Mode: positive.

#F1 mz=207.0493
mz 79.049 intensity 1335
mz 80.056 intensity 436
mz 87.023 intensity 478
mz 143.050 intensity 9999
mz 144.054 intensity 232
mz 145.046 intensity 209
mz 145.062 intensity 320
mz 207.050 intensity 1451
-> Tentative formulas, best first: C11H11O2S+, score 0.14. Retention 59 s.

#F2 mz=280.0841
mz 109.061 intensity 2070
mz 110.131 intensity 972
mz 120.077 intensity 3117
mz 126.019 intensity 9999 C5H4NO3+
mz 132.061 intensity 3442
mz 137.054 intensity 4213
mz 234.077 intensity 3017 C9H16NO4S+ (CH2O2 lost)
mz 262.074 intensity 2817 C10H16NO5S+ (H2O lost)
mz 263.086 intensity 2717
mz 280.081 intensity 3217 C10H18NO6S+ precursor
-> Tentative composition C10H18NO6S+. Confidence 0.59. Retention 61 s.

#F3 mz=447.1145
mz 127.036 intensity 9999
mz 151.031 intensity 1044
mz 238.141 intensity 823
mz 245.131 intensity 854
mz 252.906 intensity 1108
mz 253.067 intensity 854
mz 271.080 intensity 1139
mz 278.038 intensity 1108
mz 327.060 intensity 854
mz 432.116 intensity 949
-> Neutral losses: C6H8O6 to 271.080. Tentative formulas, best first: C17H24N2O10P+, score 0.12. Retention 66 s.

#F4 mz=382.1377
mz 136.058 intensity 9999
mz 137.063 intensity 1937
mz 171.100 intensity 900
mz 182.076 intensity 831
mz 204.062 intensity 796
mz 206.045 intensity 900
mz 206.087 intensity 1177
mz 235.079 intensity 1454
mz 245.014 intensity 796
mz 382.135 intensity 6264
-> Tentative formulas, best first: C13H25N3O8P+, score 0.09. Retention 66 s.

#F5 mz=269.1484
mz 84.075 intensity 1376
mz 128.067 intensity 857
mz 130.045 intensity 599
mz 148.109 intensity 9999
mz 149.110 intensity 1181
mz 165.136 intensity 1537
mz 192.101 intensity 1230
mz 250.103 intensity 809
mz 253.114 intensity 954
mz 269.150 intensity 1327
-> Tentative formulas, best first: C13H21N2O4+, score 0.08. Retention 68 s.

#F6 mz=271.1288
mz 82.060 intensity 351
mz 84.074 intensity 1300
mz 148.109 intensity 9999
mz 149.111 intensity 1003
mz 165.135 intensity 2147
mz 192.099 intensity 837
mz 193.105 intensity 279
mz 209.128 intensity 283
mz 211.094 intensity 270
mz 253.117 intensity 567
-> Tentative formulas, best first: C12H19N2O5+, score 0.53. If right, neutral C12H18N2O5, [M+H]+. Retention 70 s.

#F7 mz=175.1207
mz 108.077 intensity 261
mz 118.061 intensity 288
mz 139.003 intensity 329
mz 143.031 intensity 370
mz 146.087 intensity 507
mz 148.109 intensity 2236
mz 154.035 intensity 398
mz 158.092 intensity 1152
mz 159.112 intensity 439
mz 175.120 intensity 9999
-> Neutral losses: HCN to 148.109. Tentative formulas, best first: C6H15N4O2+, score 0.59. If right, neutral C6H14N4O2, [M+H]+. Assuming C6H15N4O2+: fragment formulas: 158.092 C6H12N3O2+, 148.109 C5H14N3O2+, 118.061 C3H8N3O2+. Retention 72 s.

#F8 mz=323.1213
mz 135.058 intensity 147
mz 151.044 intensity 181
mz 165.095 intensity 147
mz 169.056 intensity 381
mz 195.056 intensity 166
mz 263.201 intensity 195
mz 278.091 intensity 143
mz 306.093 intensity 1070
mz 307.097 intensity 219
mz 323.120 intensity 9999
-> Neutral losses: NH3 to 306.093. Retention 114 s.

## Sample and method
Species: Homo sapiens
MS platform: maXis
Clinical group: healthy
Material: urine
Study: DrugMetabolism
Keywords: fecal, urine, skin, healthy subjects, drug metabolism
